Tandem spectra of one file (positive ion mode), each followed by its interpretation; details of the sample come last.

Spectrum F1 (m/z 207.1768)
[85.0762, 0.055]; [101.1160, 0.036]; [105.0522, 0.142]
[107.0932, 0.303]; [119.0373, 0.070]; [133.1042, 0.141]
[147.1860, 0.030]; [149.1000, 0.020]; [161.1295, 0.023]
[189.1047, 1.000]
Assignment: Ion formula C14H23O+; adduct and structure open. This scan alone may not settle the call. Some main peaks are unassigned, so the spectrum may be mixed. It comes off at 796 s.

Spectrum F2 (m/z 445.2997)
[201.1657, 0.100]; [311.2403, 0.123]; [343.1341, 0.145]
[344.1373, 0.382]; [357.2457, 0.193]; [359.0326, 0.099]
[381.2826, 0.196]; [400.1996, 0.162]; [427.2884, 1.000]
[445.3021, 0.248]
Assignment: Ion formula probably C27H41O5+. (p = 0.60). It comes off at 799 s.
Fragment ions: 201.1657: C15H21+ | 311.2403: C22H31O+ | 357.2457: C23H33O3+ (loss of C4H8O2) | 381.2826: C26H37O2+ (loss of CH2O2 + H2O) | 427.2884: C27H39O4+ (loss of H2O) | 445.3021: C27H41O5+ precursor

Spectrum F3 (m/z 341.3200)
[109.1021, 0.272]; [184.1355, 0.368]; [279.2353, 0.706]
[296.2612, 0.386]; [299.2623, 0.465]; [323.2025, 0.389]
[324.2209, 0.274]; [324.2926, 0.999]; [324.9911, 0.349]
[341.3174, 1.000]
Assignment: Precursor loses NH3 to 324.2926, C2H7N to 296.2612. It comes off at 817 s.

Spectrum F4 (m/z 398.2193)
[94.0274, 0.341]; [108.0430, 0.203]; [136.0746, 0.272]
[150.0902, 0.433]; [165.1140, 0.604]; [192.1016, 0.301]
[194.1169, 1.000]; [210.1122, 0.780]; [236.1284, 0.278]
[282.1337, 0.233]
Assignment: Tentative formulas, best first: C20H32NO7+, score 0.30. It comes off at 823 s.

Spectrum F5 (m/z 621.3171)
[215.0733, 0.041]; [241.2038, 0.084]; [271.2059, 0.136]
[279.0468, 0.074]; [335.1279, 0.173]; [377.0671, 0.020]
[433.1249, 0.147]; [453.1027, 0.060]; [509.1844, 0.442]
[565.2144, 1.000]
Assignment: Ion formula C33H51O7P2+; adduct and structure open. This scan alone may not settle the call. Some main peaks are unassigned, so the spectrum may be mixed. It comes off at 825 s.

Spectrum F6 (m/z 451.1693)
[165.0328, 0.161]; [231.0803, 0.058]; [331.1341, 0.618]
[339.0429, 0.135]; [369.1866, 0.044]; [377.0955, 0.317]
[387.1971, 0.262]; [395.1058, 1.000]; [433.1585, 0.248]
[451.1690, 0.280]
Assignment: Precursor loses H2O to 433.1585, C4H8 to 395.1058. Tentative formulas, best first: C21H28N2O7P+, score 0.10. It comes off at 836 s.

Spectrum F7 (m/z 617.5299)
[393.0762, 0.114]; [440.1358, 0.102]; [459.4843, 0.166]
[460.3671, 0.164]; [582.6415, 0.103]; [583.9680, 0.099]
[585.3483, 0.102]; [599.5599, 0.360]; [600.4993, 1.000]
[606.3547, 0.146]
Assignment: Ion formula probably C38H69N2O4+. (p = 0.59). It comes off at 854 s.
Fragment ions: 600.4993: C38H66NO4+ (loss of NH3)

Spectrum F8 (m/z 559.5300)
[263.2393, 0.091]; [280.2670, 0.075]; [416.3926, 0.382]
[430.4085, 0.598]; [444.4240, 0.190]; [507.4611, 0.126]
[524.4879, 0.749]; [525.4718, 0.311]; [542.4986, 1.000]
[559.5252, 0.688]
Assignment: Ion formula probably C36H67N2O2+. (p = 0.81). It comes off at 857 s.
Fragment ions: 263.2393: C18H31O+ | 280.2670: C18H34NO+ | 416.3926: C28H50NO+ | 430.4085: C29H52NO+ | 444.4240: C30H54NO+ | 524.4879: C36H62NO+ (loss of H2O + NH3) | 542.4986: C36H64NO2+ (loss of NH3) | 559.5252: C36H67N2O2+ precursor

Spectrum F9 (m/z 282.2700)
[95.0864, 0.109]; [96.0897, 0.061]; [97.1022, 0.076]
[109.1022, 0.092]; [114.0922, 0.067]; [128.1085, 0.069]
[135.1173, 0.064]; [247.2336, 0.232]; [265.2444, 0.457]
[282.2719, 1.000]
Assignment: Precursor loses NH3 to 265.2444, H2O + NH3 to 247.2336. It comes off at 862 s.

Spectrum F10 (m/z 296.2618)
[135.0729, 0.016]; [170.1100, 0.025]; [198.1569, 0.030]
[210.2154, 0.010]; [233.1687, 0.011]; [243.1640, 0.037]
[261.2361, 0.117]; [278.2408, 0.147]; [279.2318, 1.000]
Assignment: Ion formula C18H34NO2+; adduct and structure open. This scan alone may not settle the call. (p = 0.96). It comes off at 865 s.
Fragment ions: 279.2318: C18H31O2+ (loss of NH3)

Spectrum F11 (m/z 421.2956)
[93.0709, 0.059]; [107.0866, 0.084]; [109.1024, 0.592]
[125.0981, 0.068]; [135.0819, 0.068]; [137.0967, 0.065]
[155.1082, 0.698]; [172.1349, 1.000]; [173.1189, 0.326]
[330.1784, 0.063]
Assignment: Tentative formulas, best first: C20H41N2O7+, score 0.11. It comes off at 878 s.

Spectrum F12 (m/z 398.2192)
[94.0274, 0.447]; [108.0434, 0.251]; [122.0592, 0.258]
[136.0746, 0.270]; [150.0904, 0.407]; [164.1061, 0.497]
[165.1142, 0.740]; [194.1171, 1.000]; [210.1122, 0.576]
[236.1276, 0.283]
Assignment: Tentative formulas, best first: C20H32NO7+, score 0.23. It comes off at 884 s.

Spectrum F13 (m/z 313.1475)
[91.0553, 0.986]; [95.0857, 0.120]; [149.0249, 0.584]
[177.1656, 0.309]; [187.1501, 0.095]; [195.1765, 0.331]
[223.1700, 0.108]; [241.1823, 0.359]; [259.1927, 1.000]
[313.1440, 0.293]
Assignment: Ion formula C19H21O4+; adduct and structure open. It comes off at 888 s.

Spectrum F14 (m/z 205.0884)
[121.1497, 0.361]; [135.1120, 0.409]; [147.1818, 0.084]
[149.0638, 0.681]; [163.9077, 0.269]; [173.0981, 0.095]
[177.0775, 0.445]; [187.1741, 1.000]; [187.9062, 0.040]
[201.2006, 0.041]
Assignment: Ion formula probably C12H13O3+. This scan alone may not settle the call. Some main peaks are unassigned, so the spectrum may be mixed. It comes off at 895 s.

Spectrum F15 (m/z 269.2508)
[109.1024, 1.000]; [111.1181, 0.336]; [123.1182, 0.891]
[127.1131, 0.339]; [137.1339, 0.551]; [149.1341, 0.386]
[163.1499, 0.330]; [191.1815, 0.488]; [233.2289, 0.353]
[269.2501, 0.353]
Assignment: Ion formula probably C17H33O2+. (p = 0.74). It comes off at 898 s.
Fragment ions: 109.1024: C8H13+ | 111.1181: C8H15+ | 123.1182: C9H15+ | 127.1131: C8H15O+ | 137.1339: C10H17+ | 191.1815: C14H23+ (loss of C3H10O2) | 233.2289: C17H29+ (loss of 2 H2O) | 269.2501: C17H33O2+ precursor

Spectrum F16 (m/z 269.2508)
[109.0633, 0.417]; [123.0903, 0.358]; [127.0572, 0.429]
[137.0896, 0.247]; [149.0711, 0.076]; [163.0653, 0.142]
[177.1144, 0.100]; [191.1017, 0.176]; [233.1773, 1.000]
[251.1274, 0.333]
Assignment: Ion formula probably C17H33O2+. This scan alone may not settle the call. Some main peaks are unassigned, so the spectrum may be mixed. It comes off at 898 s.

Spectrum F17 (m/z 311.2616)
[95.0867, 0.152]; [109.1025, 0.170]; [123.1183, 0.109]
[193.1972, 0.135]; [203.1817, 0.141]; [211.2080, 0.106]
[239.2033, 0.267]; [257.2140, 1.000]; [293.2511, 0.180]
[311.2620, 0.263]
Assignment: Ion formula probably C19H35O3+. (p = 0.63). It comes off at 901 s.
Fragment ions: 95.0867: C7H11+ | 109.1025: C8H13+ | 123.1183: C9H15+ | 193.1972: C14H25+ | 211.2080: C14H27O+ | 239.2033: C15H27O2+ (loss of C4H8O) | 257.2140: C15H29O3+ (loss of C4H6) | 293.2511: C19H33O2+ (loss of H2O) | 311.2620: C19H35O3+ precursor

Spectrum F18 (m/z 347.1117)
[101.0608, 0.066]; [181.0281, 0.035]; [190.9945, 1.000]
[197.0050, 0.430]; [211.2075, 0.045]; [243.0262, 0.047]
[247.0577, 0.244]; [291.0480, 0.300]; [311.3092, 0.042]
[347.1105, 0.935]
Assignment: Precursor loses C4H8 to 291.0480. Tentative formulas, best first: C13H19N2O9+, score 0.60. If right, neutral C13H18N2O9, [M+H]+. Assuming C13H19N2O9+: peaks explained: 291.0480 C9H11N2O9+, 247.0577 C8H11N2O7+, 243.0262 C8H7N2O7+, 197.0050 C3H5N2O8+, 190.9945 C4H3N2O7+, 101.0608 C5H9O2+. It comes off at 908 s.

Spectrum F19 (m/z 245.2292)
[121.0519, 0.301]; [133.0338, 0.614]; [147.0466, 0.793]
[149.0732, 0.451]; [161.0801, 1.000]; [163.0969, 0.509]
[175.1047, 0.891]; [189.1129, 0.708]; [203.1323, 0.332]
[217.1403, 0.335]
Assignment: Ion formula probably C18H29+. This scan alone may not settle the call. Some main peaks are unassigned, so the spectrum may be mixed. It comes off at 914 s.

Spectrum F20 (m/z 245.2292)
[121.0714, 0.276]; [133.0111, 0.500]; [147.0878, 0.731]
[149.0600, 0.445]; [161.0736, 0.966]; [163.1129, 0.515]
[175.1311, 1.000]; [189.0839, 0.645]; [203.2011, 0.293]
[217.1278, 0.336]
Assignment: Ion formula probably C18H29+. This scan alone may not settle the call. Some main peaks are unassigned, so the spectrum may be mixed. It comes off at 915 s.

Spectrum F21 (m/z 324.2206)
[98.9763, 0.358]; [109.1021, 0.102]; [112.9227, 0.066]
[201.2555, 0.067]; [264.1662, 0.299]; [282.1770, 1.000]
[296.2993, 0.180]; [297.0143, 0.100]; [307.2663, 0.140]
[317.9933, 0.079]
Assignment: Ion formula probably C18H30NO4+. This scan alone may not settle the call. It comes off at 920 s.

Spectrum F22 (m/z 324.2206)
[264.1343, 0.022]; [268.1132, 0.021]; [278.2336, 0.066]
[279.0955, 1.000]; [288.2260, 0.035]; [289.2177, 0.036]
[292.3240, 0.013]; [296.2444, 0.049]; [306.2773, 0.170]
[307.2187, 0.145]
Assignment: Ion formula probably C18H30NO4+. This scan alone may not settle the call. Some main peaks are unassigned, so the spectrum may be mixed. It comes off at 922 s.

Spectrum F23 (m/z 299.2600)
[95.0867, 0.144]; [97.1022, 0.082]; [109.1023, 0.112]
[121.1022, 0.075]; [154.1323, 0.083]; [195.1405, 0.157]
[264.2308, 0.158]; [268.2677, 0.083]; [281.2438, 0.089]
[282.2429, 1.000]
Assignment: Ion formula probably C18H35O3+. This scan alone may not settle the call. It comes off at 922 s.

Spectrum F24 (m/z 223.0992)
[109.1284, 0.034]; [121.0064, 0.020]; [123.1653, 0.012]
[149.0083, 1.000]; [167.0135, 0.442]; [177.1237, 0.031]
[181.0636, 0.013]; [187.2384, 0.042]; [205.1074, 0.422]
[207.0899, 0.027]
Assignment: Ion formula probably C12H15O4+. This scan alone may not settle the call. Some main peaks are unassigned, so the spectrum may be mixed. It comes off at 931 s.

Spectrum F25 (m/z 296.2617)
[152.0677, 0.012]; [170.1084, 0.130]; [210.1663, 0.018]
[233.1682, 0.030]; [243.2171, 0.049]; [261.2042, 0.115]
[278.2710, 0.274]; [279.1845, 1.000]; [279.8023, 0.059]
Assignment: Ion formula probably C18H34NO2+. This scan alone may not settle the call. Some main peaks are unassigned, so the spectrum may be mixed. It comes off at 932 s.

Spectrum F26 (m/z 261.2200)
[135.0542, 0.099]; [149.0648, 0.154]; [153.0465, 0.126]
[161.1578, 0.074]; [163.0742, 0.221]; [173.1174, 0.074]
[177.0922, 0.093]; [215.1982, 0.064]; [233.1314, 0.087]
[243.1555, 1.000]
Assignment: Ion formula probably C18H29O+. May be an in-source fragment. Some main peaks are unassigned, so the spectrum may be mixed. It comes off at 934 s.

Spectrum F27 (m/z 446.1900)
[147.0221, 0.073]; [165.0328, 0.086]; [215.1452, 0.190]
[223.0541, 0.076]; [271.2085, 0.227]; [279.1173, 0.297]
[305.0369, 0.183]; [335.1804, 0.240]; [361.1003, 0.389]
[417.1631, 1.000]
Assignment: Not annotated. It comes off at 937 s.

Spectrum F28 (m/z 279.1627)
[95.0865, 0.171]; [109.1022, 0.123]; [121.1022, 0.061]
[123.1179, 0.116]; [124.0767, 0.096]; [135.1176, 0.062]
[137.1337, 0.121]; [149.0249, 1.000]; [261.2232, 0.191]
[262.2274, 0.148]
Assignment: Ion C16H23O4+, likely [M+H]+ of C16H22O4; structure open. This scan alone may not settle the call. (p = 0.74). It comes off at 945 s.
Fragment ions: 95.0865: C7H11+ | 109.1022: C8H13+ | 121.1022: C9H13+ | 123.1179: C9H15+ | 135.1176: C10H15+ | 137.1337: C10H17+ | 149.0249: C8H5O3+
Chance of each structure for C16H22O4 [M+H]+: Dibutyl phthalate, CCCCOC(=O)c1ccccc1C(=O)OCCCC (0.25) | Diisobutyl phthalate, CC(C)COC(=O)c1ccccc1C(=O)OCC(C)C (0.07) | MEHP, CCCCC(CC)COC(=O)c1ccccc1C(=O)O (0.03) | something else (0.65)

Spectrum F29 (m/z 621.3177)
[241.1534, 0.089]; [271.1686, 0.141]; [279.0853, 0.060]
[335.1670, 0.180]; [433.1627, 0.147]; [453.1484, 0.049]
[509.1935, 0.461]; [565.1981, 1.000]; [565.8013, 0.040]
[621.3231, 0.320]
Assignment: Ion formula C33H51O7P2+; adduct and structure open. This scan alone may not settle the call. It comes off at 948 s.

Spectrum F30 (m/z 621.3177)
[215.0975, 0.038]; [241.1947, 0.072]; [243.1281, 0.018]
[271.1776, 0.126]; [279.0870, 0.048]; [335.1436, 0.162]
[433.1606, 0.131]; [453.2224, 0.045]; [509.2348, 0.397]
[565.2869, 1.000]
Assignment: Ion C33H51O7P2+, likely [M+H]+ of C33H50O7P2; structure open. Class: Benzene and substituted derivatives. This scan alone may not settle the call. (p = 0.89). It comes off at 949 s.
Fragment ions: 433.1606: C19H31O7P2+ | 565.2869: C30H47O6P2+ (loss of C3H4O)
Chance of each structure for C33H50O7P2 [M+H]+: CC(C)(C)c1ccc(OP2OCC3(CO2)COP(=O)(Oc2ccc(C(C)(C)C)cc2C(C)(C)C)OC3)c(C(C)(C)C)c1 (0.29) | CC(C)(C)c1ccc(OP2(=O)OCC3(CO2)COP(=O)(c2ccc(C(C)(C)C)cc2C(C)(C)C)OC3)c(C(C)(C)C)c1 (in silico) (0.03) | something else (0.68)

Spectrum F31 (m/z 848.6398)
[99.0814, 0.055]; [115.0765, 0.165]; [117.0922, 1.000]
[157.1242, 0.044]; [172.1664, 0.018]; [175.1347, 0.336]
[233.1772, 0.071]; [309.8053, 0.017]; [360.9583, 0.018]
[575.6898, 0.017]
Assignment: Likely CC(O)COC(C)COC(C)COC(C)COC(C)COC(C)COC(C)COC(C)COC(C)COC(C)COC(C)COC(C)COC(C)COC(C)CO (C42H86O15, [M+NH4]+). Class: Organooxygen compounds. (p = 0.77). It comes off at 965 s.
Fragment ions: 99.0814: C6H11O+ | 115.0765: C6H11O2+ | 117.0922: C6H13O2+ | 157.1242: C9H17O2+ | 175.1347: C9H19O3+ | 233.1772: C12H25O4+
Chance of each structure for C42H86O15 [M+NH4]+: CC(O)COC(C)COC(C)COC(C)COC(C)COC(C)COC(C)COC(C)COC(C)COC(C)COC(C)COC(C)COC(C)COC(C)CO (0.77) | something else (0.23)

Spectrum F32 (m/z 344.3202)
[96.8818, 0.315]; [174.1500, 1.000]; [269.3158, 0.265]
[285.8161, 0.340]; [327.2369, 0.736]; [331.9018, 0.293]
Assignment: Ion formula probably C20H42NO3+. It comes off at 978 s.

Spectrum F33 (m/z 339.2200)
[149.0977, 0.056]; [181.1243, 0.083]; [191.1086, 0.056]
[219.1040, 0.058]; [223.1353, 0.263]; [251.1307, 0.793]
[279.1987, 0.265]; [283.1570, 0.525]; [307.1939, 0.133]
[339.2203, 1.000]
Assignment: Ion C19H31O5+, likely [M+H]+ of C19H30O5; structure open. (p = 0.84). It comes off at 981 s.
Fragment ions: 149.0977: C10H13O+ | 181.1243: C11H17O2+ | 191.1086: C12H15O2+ | 223.1353: C13H19O3+ | 251.1307: C14H19O4+ (loss of C5H12O) | 279.1987: C17H27O3+ (loss of C2H4O2) | 283.1570: C15H23O5+ (loss of C4H8) | 307.1939: C18H27O4+ (loss of CH4O) | 339.2203: C19H31O5+ precursor

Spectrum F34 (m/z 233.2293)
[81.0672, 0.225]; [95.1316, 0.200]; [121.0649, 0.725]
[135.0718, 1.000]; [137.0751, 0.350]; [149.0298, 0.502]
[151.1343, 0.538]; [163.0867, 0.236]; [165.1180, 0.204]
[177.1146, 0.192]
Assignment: Ion formula C17H29+; adduct and structure open. This scan alone may not settle the call. Some main peaks are unassigned, so the spectrum may be mixed. It comes off at 989 s.

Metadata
Organism: Mus musculus
Acquired on: LTQ Orbitrap Velos
Preparation in this study: Lipid extraction from about 2x10^5 dendritic cells; LC-MS in positive ion mode on an LTQ Orbitrap Velos.
This injection: material: dendritic cells; treatment: West Nile virus wild type (WNV-NY); time: 12 h; method: lipidomics, positive mode, LTQ Orbitrap Velos
Study: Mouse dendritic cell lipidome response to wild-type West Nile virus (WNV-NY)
